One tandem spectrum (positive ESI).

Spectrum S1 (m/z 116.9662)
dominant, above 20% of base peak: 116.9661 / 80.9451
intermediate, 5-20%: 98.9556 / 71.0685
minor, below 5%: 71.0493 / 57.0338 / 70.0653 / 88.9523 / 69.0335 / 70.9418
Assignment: Reads as inorganic or metal-containing ion. A better scan would help confirm this. Eluted at 1.6 min.

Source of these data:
Species: Mus musculus
Instrument: Q Exactive
Study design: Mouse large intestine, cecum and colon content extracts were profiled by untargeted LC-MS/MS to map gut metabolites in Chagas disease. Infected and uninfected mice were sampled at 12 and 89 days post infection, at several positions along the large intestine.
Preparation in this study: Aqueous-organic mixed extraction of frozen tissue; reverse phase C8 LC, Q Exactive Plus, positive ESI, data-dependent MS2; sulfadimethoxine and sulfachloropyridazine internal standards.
Health: Chagas disease
Method: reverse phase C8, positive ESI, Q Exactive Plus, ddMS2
Time: 89 days post infection
Material: large intestine tissue
Treatment: Trypanosoma cruzi infection
Setting: 5 cm from anus
Data set: Mice GIMap Large-Intestine Positive
Accession: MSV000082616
